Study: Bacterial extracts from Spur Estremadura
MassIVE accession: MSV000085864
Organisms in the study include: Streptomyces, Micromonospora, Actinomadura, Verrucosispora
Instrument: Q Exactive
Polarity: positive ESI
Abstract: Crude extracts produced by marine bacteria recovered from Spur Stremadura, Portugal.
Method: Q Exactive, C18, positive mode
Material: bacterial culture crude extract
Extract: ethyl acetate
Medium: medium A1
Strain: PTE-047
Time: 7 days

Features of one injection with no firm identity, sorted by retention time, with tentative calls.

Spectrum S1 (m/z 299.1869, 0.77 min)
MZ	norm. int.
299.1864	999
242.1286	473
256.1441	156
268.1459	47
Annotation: Likely formula C17H22N4O ([M+H]+, ion C17H23N4O+).
Fragment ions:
  242.1286 = C14H16N3O+ (C3H7N lost)
  256.1441 = C15H18N3O+ (C2H5N lost)
  268.1459 = C16H18N3O+ (CH5N lost)
  299.1864 = C17H23N4O+ precursor

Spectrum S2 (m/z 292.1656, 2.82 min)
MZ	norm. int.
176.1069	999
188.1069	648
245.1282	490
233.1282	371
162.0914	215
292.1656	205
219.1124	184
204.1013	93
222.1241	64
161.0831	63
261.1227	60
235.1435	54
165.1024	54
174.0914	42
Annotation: [M+H]+ of C15H21N3O3; best candidate, uncertain: Eseridine, CNC(=O)Oc1ccc2c(c1)C1(C)CCN(C)OC1N2C. Likely class: Indoles and derivatives.
Fragment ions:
  162.0914 = C10H12NO+ (C5H10N2O2 lost)
  165.1024 = C9H13N2O+ (C6H9NO2 lost)
  174.0914 = C11H12NO+ (C4H10N2O2 lost)
  176.1069 = C11H14NO+ (C4H8N2O2 lost)
  188.1069 = C12H14NO+ (C3H8N2O2 lost)
  204.1013 = C12H14NO2+ (C3H8N2O lost)
  219.1124 = C12H15N2O2+ (C3H7NO lost)
  222.1241 = C11H16N3O2+ (C4H6O lost)
  233.1282 = C13H17N2O2+ (C2H5NO lost)
  235.1435 = C13H19N2O2+ (C2H3NO lost)
  245.1282 = C14H17N2O2+ (CH5NO lost)
  261.1227 = C14H17N2O3+ (CH5N lost)
  292.1656 = C15H22N3O3+ precursor
Structure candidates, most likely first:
  Eseridine, CNC(=O)Oc1ccc2c(c1)C1(C)CCN(C)OC1N2C as [M+H]+: 0.60
  CNC(=O)Oc1ccc2c(c1)C1(C)CC[N+](C)(O)C1N2C as [M]+: 0.14
  CNC(=O)Oc1ccc2c(c1)N(C)C1(C)ON(C)CCC21 as [M+H]+: 0.09
  none of these: 0.17

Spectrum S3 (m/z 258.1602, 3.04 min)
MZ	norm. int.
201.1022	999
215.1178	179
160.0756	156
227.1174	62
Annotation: Likely formula C15H19N3O ([M+H]+, ion C15H20N3O+).
Fragment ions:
  160.0756 = C10H10NO+ (C5H10N2 lost)
  201.1022 = C12H13N2O+ (C3H7N lost)
  215.1178 = C13H15N2O+ (C2H5N lost)
  227.1174 = C14H15N2O+ (CH5N lost)

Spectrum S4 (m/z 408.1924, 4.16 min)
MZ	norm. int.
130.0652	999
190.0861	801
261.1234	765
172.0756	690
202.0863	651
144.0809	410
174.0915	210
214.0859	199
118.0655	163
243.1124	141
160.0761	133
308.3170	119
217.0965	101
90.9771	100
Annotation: Best ion formula, uncertain: C23H26N3O4+.
Fragment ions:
  118.0655 = C8H8N+
  130.0652 = C9H8N+
  144.0809 = C10H10N+
  160.0761 = C10H10NO+
  172.0756 = C11H10NO+
  174.0915 = C11H12NO+
  190.0861 = C11H12NO2+
  202.0863 = C12H12NO2+
  214.0859 = C13H12NO2+ (C10H14N2O2 lost)
  217.0965 = C12H13N2O2+ (C11H13NO2 lost)
  243.1124 = C14H15N2O2+ (C9H11NO2 lost)
  261.1234 = C14H17N2O3+ (C9H9NO lost)

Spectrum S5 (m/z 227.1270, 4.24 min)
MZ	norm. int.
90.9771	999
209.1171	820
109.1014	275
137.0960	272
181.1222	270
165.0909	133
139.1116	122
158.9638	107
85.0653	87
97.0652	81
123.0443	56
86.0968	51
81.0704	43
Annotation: Best ion formula, uncertain: C12H19O4+.
Fragment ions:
  81.0704 = C6H9+ (C6H10O4 lost)
  85.0653 = C5H9O+ (C7H10O3 lost)
  97.0652 = C6H9O+ (C6H10O3 lost)
  109.1014 = C8H13+ (C4H6O4 lost)
  123.0443 = C7H7O2+ (C5H12O2 lost)
  137.0960 = C9H13O+ (C3H6O3 lost)
  139.1116 = C9H15O+ (C3H4O3 lost)
  165.0909 = C10H13O2+ (C2H6O2 lost)
  181.1222 = C11H17O2+ (CH2O2 lost)
  209.1171 = C12H17O3+ (H2O lost)

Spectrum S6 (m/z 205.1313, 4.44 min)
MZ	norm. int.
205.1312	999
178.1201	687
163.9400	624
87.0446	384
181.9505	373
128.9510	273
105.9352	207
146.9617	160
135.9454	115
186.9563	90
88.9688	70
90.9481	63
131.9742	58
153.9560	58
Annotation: Likely inorganic or metal-containing ion. This scan alone may not settle the call.

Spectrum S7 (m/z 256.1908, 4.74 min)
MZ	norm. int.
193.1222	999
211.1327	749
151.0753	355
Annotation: Likely formula C14H22O3 ([M+NH4]+, ion C14H26NO3+).
Fragment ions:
  193.1222 = C12H17O2+ (C2H9NO lost)
  211.1327 = C12H19O3+ (C2H7N lost)

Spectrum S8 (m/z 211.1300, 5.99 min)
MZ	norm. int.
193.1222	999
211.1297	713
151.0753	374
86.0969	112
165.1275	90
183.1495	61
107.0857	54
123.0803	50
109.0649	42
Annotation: Not annotated.

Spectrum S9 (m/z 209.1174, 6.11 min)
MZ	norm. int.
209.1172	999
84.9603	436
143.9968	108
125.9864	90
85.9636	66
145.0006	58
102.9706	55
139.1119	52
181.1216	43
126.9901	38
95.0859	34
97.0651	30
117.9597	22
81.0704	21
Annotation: Best ion formula, uncertain: C12H17O3+. May be an in-source fragment.

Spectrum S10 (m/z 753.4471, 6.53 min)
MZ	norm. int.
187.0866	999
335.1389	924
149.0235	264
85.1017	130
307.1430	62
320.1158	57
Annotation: Fragments with one fitting formula: 85.1017 C6H13+. Tentative formulas, best first: C46H61N2O7+ (score 0.11, explains 84%).

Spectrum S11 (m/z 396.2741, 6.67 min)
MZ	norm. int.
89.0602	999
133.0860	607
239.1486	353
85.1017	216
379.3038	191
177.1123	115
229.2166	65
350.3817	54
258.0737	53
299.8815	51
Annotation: Likely formula C22H34O5 ([M+NH4]+, ion C22H38NO5+).
Fragment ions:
  85.1017 = C6H13+
  229.2166 = C14H29O2+ (C8H9NO3 lost)

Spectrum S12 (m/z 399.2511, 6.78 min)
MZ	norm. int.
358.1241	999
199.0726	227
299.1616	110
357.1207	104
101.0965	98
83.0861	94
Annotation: Composition C18H40O7P+; not identified further. Some main peaks are unassigned, so the spectrum may be mixed.

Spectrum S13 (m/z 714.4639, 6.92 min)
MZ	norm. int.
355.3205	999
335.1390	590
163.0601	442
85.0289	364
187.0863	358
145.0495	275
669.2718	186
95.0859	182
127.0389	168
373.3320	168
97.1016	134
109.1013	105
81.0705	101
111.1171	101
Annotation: Fragments with one fitting formula: 111.1171 C8H15+, 109.1013 C8H13+, 97.1016 C7H13+, 95.0859 C7H11+, 85.0289 C4H5O2+, 81.0705 C6H9+.

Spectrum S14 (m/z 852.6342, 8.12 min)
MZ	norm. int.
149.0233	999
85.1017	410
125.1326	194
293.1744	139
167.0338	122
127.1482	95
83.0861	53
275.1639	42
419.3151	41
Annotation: Fragments with one fitting formula: 127.1482 C9H19+, 125.1326 C9H17+, 85.1017 C6H13+, 83.0861 C6H11+.

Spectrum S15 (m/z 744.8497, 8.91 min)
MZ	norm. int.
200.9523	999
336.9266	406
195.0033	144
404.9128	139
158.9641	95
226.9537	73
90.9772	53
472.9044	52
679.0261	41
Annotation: Reads as salt cluster ion (C8H13O22PNa11+).

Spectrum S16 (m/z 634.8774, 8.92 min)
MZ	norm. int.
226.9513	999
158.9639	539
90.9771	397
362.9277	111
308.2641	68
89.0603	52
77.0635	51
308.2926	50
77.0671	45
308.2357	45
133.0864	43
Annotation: Likely inorganic or metal-containing ion.
